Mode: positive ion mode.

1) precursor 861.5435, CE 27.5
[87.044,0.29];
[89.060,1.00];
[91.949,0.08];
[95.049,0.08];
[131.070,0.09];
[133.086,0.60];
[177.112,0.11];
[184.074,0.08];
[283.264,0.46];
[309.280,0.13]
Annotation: Ion formula probably C45H82O13P+. This spectrum alone may not be enough to confirm it. The spectrum may be mixed. RT = 2.9 min.
Peak formulas, by exact mass: 87.044 = C4H7O2+ | 95.049 = C6H7O+ | 131.070 = C6H11O3+ | 283.264 = C18H35O2+ | 309.280 = C20H37O2+

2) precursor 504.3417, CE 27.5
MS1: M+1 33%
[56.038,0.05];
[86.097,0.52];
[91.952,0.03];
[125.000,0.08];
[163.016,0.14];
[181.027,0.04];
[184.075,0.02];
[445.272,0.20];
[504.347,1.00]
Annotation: Ion formula probably C26H51NO6P+. Class: Glycerophospholipids. RT = 3.3 min.
Peak formulas, by exact mass: 86.097 = C5H12N+ | 125.000 = C2H6O4P+ | 163.016 = C5H8O4P+ | 181.027 = C5H10O5P+ | 184.075 = C5H15NO4P+ | 445.272 = C23H42O6P+ (C3H9N lost) | 504.347 = C26H51NO6P+ precursor

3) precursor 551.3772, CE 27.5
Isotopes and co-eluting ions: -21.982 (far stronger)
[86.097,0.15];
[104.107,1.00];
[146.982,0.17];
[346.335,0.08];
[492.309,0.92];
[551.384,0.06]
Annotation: Fragments with one fitting formula: 104.107 C5H14NO+, 86.097 C5H12N+. Often a marker: 104.107 (choline); isomers are possible. No confident formula. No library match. RT = 3.2 min

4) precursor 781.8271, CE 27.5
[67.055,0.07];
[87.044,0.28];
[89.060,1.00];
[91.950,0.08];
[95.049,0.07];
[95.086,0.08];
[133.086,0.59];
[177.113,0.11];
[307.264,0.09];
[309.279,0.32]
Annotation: Fragments with one fitting formula: 95.086 C7H11+, 89.060 C4H9O2+, 87.044 C4H7O2+, 67.055 C5H7+. Often a marker: 89.060 (polyethylene glycol unit); isomers are possible. No confident formula. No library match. The spectrum may be mixed. RT = 3.0 min

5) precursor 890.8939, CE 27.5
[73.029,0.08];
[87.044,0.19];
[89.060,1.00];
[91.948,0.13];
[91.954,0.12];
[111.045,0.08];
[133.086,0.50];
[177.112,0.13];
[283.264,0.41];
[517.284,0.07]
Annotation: Fragments with one fitting formula: 89.060 C4H9O2+, 87.044 C4H7O2+, 73.029 C3H5O2+. Often a marker: 89.060 (polyethylene glycol unit); isomers are possible. No confident formula. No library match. RT = 3.1 min

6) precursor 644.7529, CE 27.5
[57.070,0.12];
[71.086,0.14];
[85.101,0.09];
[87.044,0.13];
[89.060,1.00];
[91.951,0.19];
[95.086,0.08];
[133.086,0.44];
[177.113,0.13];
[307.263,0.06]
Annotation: Fragments with one fitting formula: 95.086 C7H11+, 89.060 C4H9O2+, 87.044 C4H7O2+, 85.101 C6H13+, 71.086 C5H11+, 57.070 C4H9+. Often a marker: 89.060 (polyethylene glycol unit); isomers are possible. No confident formula. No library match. RT = 3.0 min

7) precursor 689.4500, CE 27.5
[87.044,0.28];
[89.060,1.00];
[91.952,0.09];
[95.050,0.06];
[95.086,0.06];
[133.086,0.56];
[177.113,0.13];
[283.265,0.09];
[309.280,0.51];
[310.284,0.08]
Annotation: Fragments with one fitting formula: 95.086 C7H11+, 89.060 C4H9O2+, 87.044 C4H7O2+. Often a marker: 89.060 (polyethylene glycol unit); isomers are possible. Formula candidates: C36H65O12+, score 0.12. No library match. RT = 3.2 min

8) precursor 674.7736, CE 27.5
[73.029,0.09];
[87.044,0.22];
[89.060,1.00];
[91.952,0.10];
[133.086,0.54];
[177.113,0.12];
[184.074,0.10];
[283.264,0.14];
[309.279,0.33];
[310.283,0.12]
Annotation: Fragments with one fitting formula: 89.060 C4H9O2+, 87.044 C4H7O2+, 73.029 C3H5O2+. Often a marker: 89.060 (polyethylene glycol unit); isomers are possible. No confident formula. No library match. RT = 3.2 min

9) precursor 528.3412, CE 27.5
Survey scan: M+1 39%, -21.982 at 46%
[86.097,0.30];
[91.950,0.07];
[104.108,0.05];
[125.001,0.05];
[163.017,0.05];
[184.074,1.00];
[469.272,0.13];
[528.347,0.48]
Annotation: Neutral losses: C3H9N to 469.272. Fragments with one fitting formula: 104.108 C5H14NO+, 86.097 C5H12N+. Formula candidates: C26H52NNaO6P+, score 0.37. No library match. RT = 3.0 min

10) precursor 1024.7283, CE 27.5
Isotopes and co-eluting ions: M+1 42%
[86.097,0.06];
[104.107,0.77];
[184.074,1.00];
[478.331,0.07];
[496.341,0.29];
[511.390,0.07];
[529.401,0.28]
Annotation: Fragments with one fitting formula: 104.107 C5H14NO+, 86.097 C5H12N+. Often a marker: 104.107 (choline); isomers are possible. No confident formula. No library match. RT = 3.2 min

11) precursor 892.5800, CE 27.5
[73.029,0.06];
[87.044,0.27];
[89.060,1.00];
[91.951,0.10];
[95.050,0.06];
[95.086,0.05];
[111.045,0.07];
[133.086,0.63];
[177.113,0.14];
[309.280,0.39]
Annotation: Fragments with one fitting formula: 95.086 C7H11+, 89.060 C4H9O2+, 87.044 C4H7O2+, 73.029 C3H5O2+. Often a marker: 89.060 (polyethylene glycol unit); isomers are possible. No confident formula. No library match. RT = 3.2 min

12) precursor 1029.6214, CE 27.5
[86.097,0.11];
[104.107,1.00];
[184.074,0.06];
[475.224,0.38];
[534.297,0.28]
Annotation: Fragments with one fitting formula: 104.107 C5H14NO+, 86.097 C5H12N+. Often a marker: 104.107 (choline); isomers are possible. No confident formula. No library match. RT = 3.1 min

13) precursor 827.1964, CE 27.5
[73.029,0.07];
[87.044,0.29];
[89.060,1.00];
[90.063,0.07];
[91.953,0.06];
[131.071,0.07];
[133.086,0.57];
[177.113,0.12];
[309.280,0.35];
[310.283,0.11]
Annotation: Fragments with one fitting formula: 89.060 C4H9O2+, 87.044 C4H7O2+, 73.029 C3H5O2+. Often a marker: 89.060 (polyethylene glycol unit); isomers are possible. No confident formula. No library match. The spectrum may be mixed. RT = 3.0 min

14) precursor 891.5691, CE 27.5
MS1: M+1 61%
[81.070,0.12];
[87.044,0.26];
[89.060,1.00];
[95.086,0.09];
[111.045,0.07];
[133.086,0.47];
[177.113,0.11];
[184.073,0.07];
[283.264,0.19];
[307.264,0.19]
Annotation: Fragments with one fitting formula: 95.086 C7H11+, 89.060 C4H9O2+, 87.044 C4H7O2+, 81.070 C6H9+. Often a marker: 89.060 (polyethylene glycol unit); isomers are possible. No confident formula. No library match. RT = 3.0 min

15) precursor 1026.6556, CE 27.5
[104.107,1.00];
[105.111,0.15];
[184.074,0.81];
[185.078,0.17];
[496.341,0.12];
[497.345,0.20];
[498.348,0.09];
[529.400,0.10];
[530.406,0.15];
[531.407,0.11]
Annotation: Fragments with one fitting formula: 104.107 C5H14NO+. Often a marker: 104.107 (choline); isomers are possible. No confident formula. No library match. The spectrum may be mixed. RT = 3.3 min

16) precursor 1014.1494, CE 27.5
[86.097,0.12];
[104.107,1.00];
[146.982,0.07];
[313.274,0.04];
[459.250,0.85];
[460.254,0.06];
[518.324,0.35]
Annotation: Fragments with one fitting formula: 104.107 C5H14NO+, 86.097 C5H12N+. Often a marker: 104.107 (choline); isomers are possible. No confident formula. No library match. RT = 3.1 min

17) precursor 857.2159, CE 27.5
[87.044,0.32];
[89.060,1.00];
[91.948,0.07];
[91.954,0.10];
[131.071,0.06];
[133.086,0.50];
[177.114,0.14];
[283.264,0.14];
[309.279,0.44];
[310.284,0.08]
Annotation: Fragments with one fitting formula: 131.071 C6H11O3+, 89.060 C4H9O2+, 87.044 C4H7O2+. Often a marker: 89.060 (polyethylene glycol unit); isomers are possible. No confident formula. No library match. RT = 3.2 min

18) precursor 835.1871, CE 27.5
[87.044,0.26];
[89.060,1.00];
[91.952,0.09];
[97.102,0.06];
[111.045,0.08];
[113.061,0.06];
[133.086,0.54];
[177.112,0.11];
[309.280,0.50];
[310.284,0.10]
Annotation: Fragments with one fitting formula: 97.102 C7H13+, 89.060 C4H9O2+, 87.044 C4H7O2+. Often a marker: 89.060 (polyethylene glycol unit); isomers are possible. No confident formula. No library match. RT = 3.2 min

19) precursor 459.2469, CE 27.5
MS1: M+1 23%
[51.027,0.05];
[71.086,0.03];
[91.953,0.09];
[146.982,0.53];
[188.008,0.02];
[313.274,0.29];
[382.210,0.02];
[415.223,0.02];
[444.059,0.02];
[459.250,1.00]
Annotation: C21H41NaO7P+; most likely C21H41O7P as [M+Na]+. No structure assigned. Class: Glycerophospholipids. RT = 3.1 min.
Possible structures for C21H41O7P [M+Na]+ (probability): C=COP(=O)(O)OCC(O)COC(=O)CCCCCCCCCCCCCCC: 25% | CCCCCCCCCCCCCCCC(=O)OCC(O)COP1(=O)OCCO1 (in silico): 10% | other: 65%
Peak formulas, by exact mass: 71.086 = C5H11+ | 146.982 = C2H5NaO4P+ | 313.274 = C19H37O3+ | 459.250 = C21H41NaO7P+ precursor

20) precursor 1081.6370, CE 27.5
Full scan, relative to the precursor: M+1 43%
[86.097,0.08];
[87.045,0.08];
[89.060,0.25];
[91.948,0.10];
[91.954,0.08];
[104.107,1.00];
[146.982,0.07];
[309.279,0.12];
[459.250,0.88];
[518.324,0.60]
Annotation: Fragments with one fitting formula: 104.107 C5H14NO+, 89.060 C4H9O2+, 87.045 C4H7O2+, 86.097 C5H12N+. Often a marker: 104.107 (choline), 89.060 (polyethylene glycol unit); isomers are possible. No confident formula. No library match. RT = 3.0 min

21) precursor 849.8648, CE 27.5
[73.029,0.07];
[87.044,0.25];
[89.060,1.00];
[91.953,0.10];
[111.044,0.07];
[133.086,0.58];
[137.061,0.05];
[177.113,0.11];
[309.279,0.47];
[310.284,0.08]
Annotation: Fragments with one fitting formula: 89.060 C4H9O2+, 87.044 C4H7O2+, 73.029 C3H5O2+. Often a marker: 89.060 (polyethylene glycol unit); isomers are possible. No confident formula. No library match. RT = 3.1 min

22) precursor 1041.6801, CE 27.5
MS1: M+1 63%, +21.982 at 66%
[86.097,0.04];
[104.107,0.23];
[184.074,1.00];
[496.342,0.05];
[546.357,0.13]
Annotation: Ion formula probably C52H101N2O14P2+. What was isolated is the M+2 isotope of that ion. RT = 3.0 min

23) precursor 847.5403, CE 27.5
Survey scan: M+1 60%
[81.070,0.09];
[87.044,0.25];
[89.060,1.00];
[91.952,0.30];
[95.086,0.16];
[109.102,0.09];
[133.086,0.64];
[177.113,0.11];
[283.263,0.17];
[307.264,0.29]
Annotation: Fragments with one fitting formula: 109.102 C8H13+, 95.086 C7H11+, 89.060 C4H9O2+, 87.044 C4H7O2+, 81.070 C6H9+. Often a marker: 89.060 (polyethylene glycol unit); isomers are possible. No confident formula. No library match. RT = 3.1 min

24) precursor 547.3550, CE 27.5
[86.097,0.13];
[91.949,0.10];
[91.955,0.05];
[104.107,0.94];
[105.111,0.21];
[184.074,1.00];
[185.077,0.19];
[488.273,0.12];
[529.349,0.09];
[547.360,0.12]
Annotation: Tentatively the lipid LPC 20:3 (C28H52NO7P, [M+H]+). What was isolated is the M+1 isotope of that ion. RT = 3.3 min

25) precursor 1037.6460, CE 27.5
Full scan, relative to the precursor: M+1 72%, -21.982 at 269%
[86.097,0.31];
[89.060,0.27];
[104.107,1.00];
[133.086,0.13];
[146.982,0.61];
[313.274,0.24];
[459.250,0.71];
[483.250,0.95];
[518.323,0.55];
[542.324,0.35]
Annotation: Fragments with one fitting formula: 104.107 C5H14NO+, 89.060 C4H9O2+, 86.097 C5H12N+. Often a marker: 104.107 (choline), 89.060 (polyethylene glycol unit), 86.097 (leucine or isoleucine immonium); isomers are possible. No confident formula. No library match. RT = 3.0 min

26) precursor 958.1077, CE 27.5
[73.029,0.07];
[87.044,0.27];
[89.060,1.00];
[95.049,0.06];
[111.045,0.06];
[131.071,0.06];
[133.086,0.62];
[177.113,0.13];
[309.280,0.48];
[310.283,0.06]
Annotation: Fragments with one fitting formula: 89.060 C4H9O2+, 87.044 C4H7O2+, 73.029 C3H5O2+. Often a marker: 89.060 (polyethylene glycol unit); isomers are possible. No confident formula. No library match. The spectrum may be mixed. RT = 3.0 min

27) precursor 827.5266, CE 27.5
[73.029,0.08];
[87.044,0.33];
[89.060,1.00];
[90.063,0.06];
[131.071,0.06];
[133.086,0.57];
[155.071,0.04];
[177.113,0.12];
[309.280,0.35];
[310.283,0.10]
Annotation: Fragments with one fitting formula: 89.060 C4H9O2+, 87.044 C4H7O2+, 73.029 C3H5O2+. Often a marker: 89.060 (polyethylene glycol unit); isomers are possible. No confident formula. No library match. The spectrum may be mixed. RT = 3.0 min

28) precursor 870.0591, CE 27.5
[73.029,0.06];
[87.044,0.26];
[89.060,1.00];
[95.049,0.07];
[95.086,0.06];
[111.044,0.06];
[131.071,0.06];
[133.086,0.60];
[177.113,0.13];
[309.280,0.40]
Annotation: Fragments with one fitting formula: 95.086 C7H11+, 89.060 C4H9O2+, 87.044 C4H7O2+, 73.029 C3H5O2+. Often a marker: 89.060 (polyethylene glycol unit); isomers are possible. No confident formula. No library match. The spectrum may be mixed. RT = 3.0 min

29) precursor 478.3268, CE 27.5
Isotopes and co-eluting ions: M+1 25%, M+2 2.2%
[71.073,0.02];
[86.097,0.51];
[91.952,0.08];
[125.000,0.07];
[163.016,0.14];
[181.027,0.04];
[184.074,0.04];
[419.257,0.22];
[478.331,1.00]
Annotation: Probably LPC 16:0, C24H50NO7P, as [M+H-H2O]+. RT = 3.1 min.
Peak formulas, by exact mass: 86.097 = C5H12N+ | 125.000 = C2H6O4P+ | 163.016 = C5H8O4P+ | 181.027 = C5H10O5P+ | 184.074 = C5H15NO4P+ | 419.257 = C21H40O6P+ (C3H9N lost) | 478.331 = C24H49NO6P+ precursor

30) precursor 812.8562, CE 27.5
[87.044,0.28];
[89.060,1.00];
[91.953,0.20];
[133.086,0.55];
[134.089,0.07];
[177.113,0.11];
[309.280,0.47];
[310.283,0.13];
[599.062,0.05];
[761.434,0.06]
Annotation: Fragments with one fitting formula: 89.060 C4H9O2+, 87.044 C4H7O2+. Often a marker: 89.060 (polyethylene glycol unit); isomers are possible. No confident formula. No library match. RT = 3.3 min

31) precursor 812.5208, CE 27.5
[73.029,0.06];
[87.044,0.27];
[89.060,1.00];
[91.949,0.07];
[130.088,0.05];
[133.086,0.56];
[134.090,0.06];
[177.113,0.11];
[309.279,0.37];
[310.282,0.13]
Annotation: Ion formula probably C36H78NO18+. This spectrum alone may not be enough to confirm it. RT = 3.1 min.
Possible structures for C36H74O18 [M+NH4]+ (probability): COCCOCCOCCOCCOCCOCCOCCOCCOCCOCCOCCOCCOCCOCCOCCOCCOCCOC: 30% | COCCOCCOCCOCCOCCOCC(COCCOCCOCCOCCOCCOC)OCCOCCOCCOCCOCCOC: 3% | other: 67%
Peak formulas, by exact mass: 73.029 = C3H5O2+ | 87.044 = C4H7O2+ | 89.060 = C4H9O2+ | 133.086 = C6H13O3+ | 177.113 = C8H17O4+ | 309.279 = C20H37O2+

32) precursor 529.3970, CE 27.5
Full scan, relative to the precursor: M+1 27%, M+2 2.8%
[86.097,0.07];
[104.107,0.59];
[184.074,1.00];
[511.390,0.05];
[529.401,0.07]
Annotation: Formula candidates: C25H58N2O7P+, score 0.58; C32H53N2O4+, score 0.24; C30H54N2NaO4+, score 0.14. If C25H58N2O7P+: fragment formulas: 511.390 C25H56N2O6P+, 184.074 C5H15NO4P+, 104.107 C5H14NO+, 86.097 C5H12N+. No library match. RT = 3.2 min

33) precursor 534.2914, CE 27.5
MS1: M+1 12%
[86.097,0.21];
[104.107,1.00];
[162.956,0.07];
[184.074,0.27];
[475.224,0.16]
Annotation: Fragments with one fitting formula: 104.107 C5H14NO+, 86.097 C5H12N+. Often a marker: 104.107 (choline); isomers are possible. No confident formula. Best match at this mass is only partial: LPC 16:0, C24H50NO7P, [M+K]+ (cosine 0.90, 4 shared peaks). RT = 3.0 min

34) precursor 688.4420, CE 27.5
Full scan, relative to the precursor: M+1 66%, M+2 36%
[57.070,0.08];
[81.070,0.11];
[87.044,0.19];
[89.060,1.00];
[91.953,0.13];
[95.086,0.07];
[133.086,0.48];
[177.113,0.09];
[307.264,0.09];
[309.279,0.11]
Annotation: Fragments with one fitting formula: 95.086 C7H11+, 89.060 C4H9O2+, 87.044 C4H7O2+, 81.070 C6H9+, 57.070 C4H9+. Often a marker: 89.060 (polyethylene glycol unit); isomers are possible. Formula candidates: C32H66NO14+, score 0.25; C39H62NO9+, score 0.13. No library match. RT = 3.0 min

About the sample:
Organism or sample type: Mus musculus
MS platform: Thermo Q Exactive Orbitrap
Sample metadata: treatment: dimethyl fumarate; material: blood plasma; medium: control diet; diet: ctrl; sample source: Plasma; chromatography: Reversed phase; Thermo Acclaim C30 (150 x 2.1mm,3um)
Project: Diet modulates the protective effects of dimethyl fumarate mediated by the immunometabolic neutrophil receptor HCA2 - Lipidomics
